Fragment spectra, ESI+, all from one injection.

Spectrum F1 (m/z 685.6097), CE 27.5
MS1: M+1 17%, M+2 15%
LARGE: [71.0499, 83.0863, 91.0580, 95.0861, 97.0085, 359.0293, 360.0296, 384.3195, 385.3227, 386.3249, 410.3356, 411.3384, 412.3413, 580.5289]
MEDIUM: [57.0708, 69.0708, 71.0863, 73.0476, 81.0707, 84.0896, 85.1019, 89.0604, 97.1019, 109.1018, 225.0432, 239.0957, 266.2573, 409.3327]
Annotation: Fragments with one fitting formula: 95.0861 C7H11+, 83.0863 C6H11+, 71.0499 C4H7O+. Elutes at 15.4 min.

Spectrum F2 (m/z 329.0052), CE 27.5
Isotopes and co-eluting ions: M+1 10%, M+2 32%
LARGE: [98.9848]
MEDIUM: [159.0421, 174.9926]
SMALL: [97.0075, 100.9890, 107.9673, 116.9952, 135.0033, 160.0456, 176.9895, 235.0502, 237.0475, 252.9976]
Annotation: Tentative composition C9H19Cl3O4P+. What was isolated is the M+2 isotope of that ion. Elutes at 15.4 min.

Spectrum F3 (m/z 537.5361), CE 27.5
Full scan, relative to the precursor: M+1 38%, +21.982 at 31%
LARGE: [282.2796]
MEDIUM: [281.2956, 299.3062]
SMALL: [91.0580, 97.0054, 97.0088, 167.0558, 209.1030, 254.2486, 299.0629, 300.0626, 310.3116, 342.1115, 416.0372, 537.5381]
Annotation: [M+H]+ of C34H68N2O2; probably N-[2-(hexadecanoylamino)ethyl]hexadecanamide, CCCCCCCCCCCCCCCC(=O)NCCNC(=O)CCCCCCCCCCCCCCC or a near isomer. Elutes at 15.4 min.
Ranked candidates for C34H68N2O2 [M+H]+: N-[2-(hexadecanoylamino)ethyl]hexadecanamide, CCCCCCCCCCCCCCCC(=O)NCCNC(=O)CCCCCCCCCCCCCCC 0.73; 2-hexyl-N-[2-(2-hexyldecanoylamino)ethyl]decanamide, CCCCCCCCC(CCCCCC)C(=O)NCCNC(=O)C(CCCCCC)CCCCCCCC 0.04; other 0.23

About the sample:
Organism: Homo sapiens
Instrument: Thermo Q Exactive Orbitrap
Study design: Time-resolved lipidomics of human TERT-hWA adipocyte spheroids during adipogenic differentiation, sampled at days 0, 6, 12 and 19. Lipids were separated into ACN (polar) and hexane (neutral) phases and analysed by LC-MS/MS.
Run details: material: Adipocyte spheroids; strain: TERT-hWA; method: hexane phase; reversed phase C18; positive mode; treatment: adipogenic differentiation cocktail; extract: hexane phase; time: day 19
Dataset: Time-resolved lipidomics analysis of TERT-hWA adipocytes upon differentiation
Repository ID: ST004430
